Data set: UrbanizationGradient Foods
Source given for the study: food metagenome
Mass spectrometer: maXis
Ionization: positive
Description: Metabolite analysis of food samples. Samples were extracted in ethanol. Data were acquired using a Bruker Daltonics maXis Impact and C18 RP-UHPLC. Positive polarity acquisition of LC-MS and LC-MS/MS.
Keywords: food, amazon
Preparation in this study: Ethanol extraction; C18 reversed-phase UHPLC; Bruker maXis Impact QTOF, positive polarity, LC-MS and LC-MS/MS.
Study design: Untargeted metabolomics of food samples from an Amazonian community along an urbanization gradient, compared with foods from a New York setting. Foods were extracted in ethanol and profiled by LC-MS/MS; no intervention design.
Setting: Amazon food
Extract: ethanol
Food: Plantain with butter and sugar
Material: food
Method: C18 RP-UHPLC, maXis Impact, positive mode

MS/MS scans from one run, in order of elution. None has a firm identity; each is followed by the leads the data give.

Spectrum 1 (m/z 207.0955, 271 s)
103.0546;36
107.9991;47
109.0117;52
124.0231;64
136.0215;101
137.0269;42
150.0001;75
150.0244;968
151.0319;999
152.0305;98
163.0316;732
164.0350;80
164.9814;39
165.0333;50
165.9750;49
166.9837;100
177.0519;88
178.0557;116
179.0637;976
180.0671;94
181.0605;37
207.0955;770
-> Losses from the precursor: C2H4 to 179.0637, C4H8 to 151.0319. Assigned ions: 179.0637 C9H11N2S+, 163.0316 C8H7N2S+, 151.0319 C7H7N2S+, 136.0215 C7H6NS+. [M+H]+ of C11H14N2S; best candidate, uncertain: N,N-diethyl-1,3-benzothiazol-2-amine, CCN(CC)c1nc2ccccc2s1. Class: Benzothiazoles.
Chance of each structure for C11H14N2S [M+H]+: N,N-diethyl-1,3-benzothiazol-2-amine, CCN(CC)c1nc2ccccc2s1 (0.66); other (0.34)

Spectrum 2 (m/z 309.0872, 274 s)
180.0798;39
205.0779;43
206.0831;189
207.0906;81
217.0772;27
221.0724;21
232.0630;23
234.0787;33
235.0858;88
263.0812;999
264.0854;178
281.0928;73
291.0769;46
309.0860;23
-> Losses from the precursor: CH2O2 to 263.0812. Fragments: 281.0928 C16H13N2O3+, 263.0812 C16H11N2O2+, 235.0858 C15H11N2O+, 207.0906 C14H11N2+. [M+H]+ of C17H12N2O4, probably Flazin, O=C(O)c1cc2c([nH]c3ccccc32)c(-c2ccc(CO)o2)n1.
Chance of each structure for C17H12N2O4 [M+H]+: Flazin, O=C(O)c1cc2c([nH]c3ccccc32)c(-c2ccc(CO)o2)n1 (0.81); other (0.19)

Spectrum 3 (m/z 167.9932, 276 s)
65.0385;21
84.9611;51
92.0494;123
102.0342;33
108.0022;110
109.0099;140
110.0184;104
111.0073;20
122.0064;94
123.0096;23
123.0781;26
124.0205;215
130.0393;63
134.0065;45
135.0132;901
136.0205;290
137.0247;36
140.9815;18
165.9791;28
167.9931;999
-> [M+H]+ of C7H5NS2; best candidate, uncertain: 2-Mercaptobenzothiazole, Sc1nc2ccccc2s1. Class: Benzothiazoles.
Chance of each structure for C7H5NS2 [M+H]+: 2-Mercaptobenzothiazole, Sc1nc2ccccc2s1 (0.61); other (0.39)

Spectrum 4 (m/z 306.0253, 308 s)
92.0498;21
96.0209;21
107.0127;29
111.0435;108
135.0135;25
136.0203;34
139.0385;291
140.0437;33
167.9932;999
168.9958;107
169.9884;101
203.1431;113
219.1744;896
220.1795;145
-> Ion C14H12NO3S2+, likely [M+H]+ of C14H11NO3S2; structure open. Class: Benzothiazoles.

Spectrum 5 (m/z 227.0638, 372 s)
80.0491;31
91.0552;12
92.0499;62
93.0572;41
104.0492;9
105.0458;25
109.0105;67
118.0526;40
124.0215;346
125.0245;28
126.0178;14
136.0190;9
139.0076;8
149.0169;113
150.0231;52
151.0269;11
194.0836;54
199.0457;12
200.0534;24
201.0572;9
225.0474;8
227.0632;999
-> Losses from the precursor: C6H6 to 149.0169. [M+H]+ of C13H10N2S; best candidate, uncertain: N-phenyl-1,3-benzothiazol-2-amine, c1ccc(Nc2nc3ccccc3s2)cc1. Class: Benzothiazoles.
Chance of each structure for C13H10N2S [M+H]+: N-phenyl-1,3-benzothiazol-2-amine, c1ccc(Nc2nc3ccccc3s2)cc1 (0.56); other (0.44)

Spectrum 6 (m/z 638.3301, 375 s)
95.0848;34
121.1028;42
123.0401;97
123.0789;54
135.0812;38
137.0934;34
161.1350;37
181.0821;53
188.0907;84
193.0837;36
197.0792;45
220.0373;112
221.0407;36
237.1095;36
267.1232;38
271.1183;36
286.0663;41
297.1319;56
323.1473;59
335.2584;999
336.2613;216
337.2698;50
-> Tentatively Hexosyl LPE 18:3, CCC=CCC=CCC=CCCCCCCCC(=O)OC(CO)COP(=O)(O)OCCNC1OC(CO)C(O)C(O)C1O or a related isomer (C29H52NO12P, [M+H]+). Class: Glycerophospholipids. This scan alone may not settle the call.
Chance of each structure for C29H52NO12P [M+H]+: Hexosyl LPE 18:3, CCC=CCC=CCC=CCCCCCCCC(=O)OC(CO)COP(=O)(O)OCCNC1OC(CO)C(O)C(O)C1O (0.15); CCC=CCC=CCC=CCCCCCCCC(=O)OCC(O)COP(=O)(O)OCCNCC1(O)OCC(O)C(O)C1O (in silico) (0.06); CCC=CCC=CCC=CCCCCCCCC(=O)OC(CO)COP(=O)(O)OCCNCC1(O)OCC(O)C(O)C1O (in silico) (0.03); other (0.76)

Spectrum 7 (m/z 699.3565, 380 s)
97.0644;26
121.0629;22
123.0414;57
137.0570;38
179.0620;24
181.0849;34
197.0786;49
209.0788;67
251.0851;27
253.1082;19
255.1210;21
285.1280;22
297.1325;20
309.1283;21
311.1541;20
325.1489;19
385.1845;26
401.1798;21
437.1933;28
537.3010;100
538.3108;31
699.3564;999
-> Losses from the precursor: C6H10O5 to 537.3010. Ion formula probably C33H56NaO14+.

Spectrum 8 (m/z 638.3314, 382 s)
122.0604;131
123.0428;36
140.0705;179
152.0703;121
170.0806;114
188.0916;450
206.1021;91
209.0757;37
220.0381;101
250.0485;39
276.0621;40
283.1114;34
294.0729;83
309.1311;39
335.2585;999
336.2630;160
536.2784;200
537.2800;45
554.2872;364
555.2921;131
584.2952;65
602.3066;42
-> Assigned ions: 554.2872 C28H45NO8P+, 335.2585 C21H35O3+, 188.0916 C8H14NO4+. Tentatively Hexosyl LPE 18:3, CCC=CCC=CCC=CCCCCCCCC(=O)OC(CO)COP(=O)(O)OCCNC1OC(CO)C(O)C(O)C1O or a related isomer (C29H52NO12P, [M+H]+). Class: Glycerophospholipids.
Chance of each structure for C29H52NO12P [M+H]+: Hexosyl LPE 18:3, CCC=CCC=CCC=CCCCCCCCC(=O)OC(CO)COP(=O)(O)OCCNC1OC(CO)C(O)C(O)C1O (0.19); CCC=CCC=CCC=CCCCCCCCC(=O)OCC(O)COP(=O)(O)OCCNCC1(O)OCC(O)C(O)C1O (in silico) (0.07); CCC=CCC=CCC=CCCCCCCCC(=O)OC(CO)COP(=O)(O)OCCNCC1(O)OCC(O)C(O)C1O (in silico) (0.04); other (0.70)

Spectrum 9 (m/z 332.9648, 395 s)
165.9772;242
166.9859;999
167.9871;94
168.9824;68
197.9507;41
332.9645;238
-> Likely inorganic or metal-containing ion. This scan alone may not settle the call.

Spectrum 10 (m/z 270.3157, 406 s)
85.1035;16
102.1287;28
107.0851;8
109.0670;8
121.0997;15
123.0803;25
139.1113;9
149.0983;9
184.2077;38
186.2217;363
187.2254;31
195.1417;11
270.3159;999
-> The ion is C18H40N+. Class: Organonitrogen compounds. This scan alone may not settle the call.

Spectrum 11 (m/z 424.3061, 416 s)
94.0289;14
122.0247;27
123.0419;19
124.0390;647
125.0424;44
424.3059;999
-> Ion formula probably C24H42NO5+. This scan alone may not settle the call.

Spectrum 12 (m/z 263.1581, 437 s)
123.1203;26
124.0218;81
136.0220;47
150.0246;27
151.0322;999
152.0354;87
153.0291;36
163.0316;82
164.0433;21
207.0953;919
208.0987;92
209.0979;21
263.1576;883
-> Losses from the precursor: C4H8 to 207.0953. [M+H]+ of C15H22N2S; best candidate, uncertain: N,N-dibutyl-1,3-benzothiazol-2-amine, CCCCN(CCCC)c1nc2ccccc2s1. Class: Benzothiazoles.
Chance of each structure for C15H22N2S [M+H]+: N,N-dibutyl-1,3-benzothiazol-2-amine, CCCCN(CCCC)c1nc2ccccc2s1 (0.52); N,N-bis(2-methylpropyl)-1,3-benzothiazol-2-amine, CC(C)CN(CC(C)C)c1nc2ccccc2s1 (0.04); other (0.44)

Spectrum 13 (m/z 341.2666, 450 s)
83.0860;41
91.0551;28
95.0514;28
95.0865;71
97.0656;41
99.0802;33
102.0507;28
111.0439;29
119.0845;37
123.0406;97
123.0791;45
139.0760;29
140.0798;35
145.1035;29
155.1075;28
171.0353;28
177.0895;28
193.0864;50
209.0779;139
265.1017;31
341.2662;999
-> Low-mass fragments fit 139.0760 C8H11O2+, 97.0656 C6H9O+, 95.0865 C7H11+, 91.0551 C7H7+, 83.0860 C6H11+.

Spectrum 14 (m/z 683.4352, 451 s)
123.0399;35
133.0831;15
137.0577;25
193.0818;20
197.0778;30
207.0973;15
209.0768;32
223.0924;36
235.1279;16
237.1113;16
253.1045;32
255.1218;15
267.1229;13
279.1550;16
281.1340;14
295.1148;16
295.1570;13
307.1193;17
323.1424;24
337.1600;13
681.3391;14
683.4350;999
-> Ion formula probably C35H64NaO11+. This ion alone may not settle the call.

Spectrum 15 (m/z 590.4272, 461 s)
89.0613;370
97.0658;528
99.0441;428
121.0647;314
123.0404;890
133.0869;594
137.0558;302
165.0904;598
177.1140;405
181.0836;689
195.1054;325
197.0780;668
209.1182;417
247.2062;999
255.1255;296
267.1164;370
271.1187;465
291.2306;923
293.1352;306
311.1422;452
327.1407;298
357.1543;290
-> Fragments: 291.2306 C19H31O2+, 247.2062 C17H27O+. Ion formula probably C31H60NO9+.

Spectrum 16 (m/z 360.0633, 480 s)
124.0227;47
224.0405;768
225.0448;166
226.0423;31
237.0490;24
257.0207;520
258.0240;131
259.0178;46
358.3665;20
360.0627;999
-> Ion formula probably C20H14N3S2+.

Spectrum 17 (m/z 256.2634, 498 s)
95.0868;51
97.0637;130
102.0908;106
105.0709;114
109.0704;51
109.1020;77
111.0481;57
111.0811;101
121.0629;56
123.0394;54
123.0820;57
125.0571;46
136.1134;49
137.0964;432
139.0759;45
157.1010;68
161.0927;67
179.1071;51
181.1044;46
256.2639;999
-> Ion formula probably C16H34NO+.

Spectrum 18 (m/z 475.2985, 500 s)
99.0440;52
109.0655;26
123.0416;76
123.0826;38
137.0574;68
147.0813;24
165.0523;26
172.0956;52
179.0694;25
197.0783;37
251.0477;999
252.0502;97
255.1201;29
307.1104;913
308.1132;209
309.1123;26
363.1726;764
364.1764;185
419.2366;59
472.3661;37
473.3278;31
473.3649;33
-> Fragments: 307.1104 C16H20O4P+, 251.0477 C12H12O4P+. Ion C28H44O4P+, likely [M+H]+ of C28H43O4P; structure open.
Chance of each structure for C28H43O4P [M+H]+: bis(2,4-ditert-butylphenyl) hydrogen phosphate, CC(C)(C)c1ccc(OP(=O)(O)Oc2ccc(C(C)(C)C)cc2C(C)(C)C)c(C(C)(C)C)c1 (0.30); bis(2,6-ditert-butylphenyl) hydrogen phosphate, CC(C)(C)c1cccc(C(C)(C)C)c1OP(=O)(O)Oc1c(C(C)(C)C)cccc1C(C)(C)C (0.07); CC(C)(C)CC(C)(C)c1ccc(OP(=O)(O)Oc2ccc(C(C)(C)CC(C)(C)C)cc2)cc1 (0.04); bis(3,5-ditert-butylphenyl) hydrogen phosphate, CC(C)(C)c1cc(OP(=O)(O)Oc2cc(C(C)(C)C)cc(C(C)(C)C)c2)cc(C(C)(C)C)c1 (0.03); other (0.56)

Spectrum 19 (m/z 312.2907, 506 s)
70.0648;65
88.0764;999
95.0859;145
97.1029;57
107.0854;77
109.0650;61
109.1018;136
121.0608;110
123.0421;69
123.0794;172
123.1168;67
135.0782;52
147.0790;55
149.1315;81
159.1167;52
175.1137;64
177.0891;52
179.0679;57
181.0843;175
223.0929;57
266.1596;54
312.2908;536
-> Candidate ion formulas, none certain: C19H38NO2+ 0.53. If right, neutral C19H37NO2, [M+H]+. Under C19H38NO2+: fragment formulas: 149.1315 C11H17+, 123.1168 C9H15+, 109.1018 C8H13+, 107.0854 C8H11+, 95.0859 C7H11+, 88.0764 C4H10NO+.

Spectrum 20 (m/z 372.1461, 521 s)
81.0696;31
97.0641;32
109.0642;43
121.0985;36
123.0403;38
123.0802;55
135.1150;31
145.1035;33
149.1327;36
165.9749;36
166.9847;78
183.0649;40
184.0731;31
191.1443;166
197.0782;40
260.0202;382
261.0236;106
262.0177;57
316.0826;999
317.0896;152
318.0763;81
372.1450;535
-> Losses from the precursor: C4H8 to 316.0826. Ion C21H26NOS2+, likely [M+H]+ of C21H25NOS2; structure open.
Chance of each structure for C21H25NOS2 [M+H]+: CC(C)(C)c1cc(Sc2nc3ccccc3s2)cc(C(C)(C)C)c1O (in silico) (0.19); CC(C)(C)c1cc(Sc2nc3ccccc3s2)c(O)c(C(C)(C)C)c1 (in silico) (0.04); other (0.77)

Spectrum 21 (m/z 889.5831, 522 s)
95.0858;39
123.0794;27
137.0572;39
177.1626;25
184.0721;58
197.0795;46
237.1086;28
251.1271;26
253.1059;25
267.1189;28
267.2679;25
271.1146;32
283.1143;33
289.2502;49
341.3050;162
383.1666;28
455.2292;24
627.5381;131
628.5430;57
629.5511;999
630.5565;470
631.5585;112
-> Fragment formulas: 629.5511 C41H73O4+, 627.5381 C41H71O4+, 341.3050 C21H41O3+. A weak lead: PI 38:3, C47H85O13P, [M+H]+.

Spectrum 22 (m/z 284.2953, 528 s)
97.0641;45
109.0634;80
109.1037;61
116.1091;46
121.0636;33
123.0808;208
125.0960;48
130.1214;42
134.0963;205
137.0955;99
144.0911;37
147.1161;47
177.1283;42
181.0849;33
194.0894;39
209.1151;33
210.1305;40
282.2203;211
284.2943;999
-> Ion formula probably C18H38NO+.
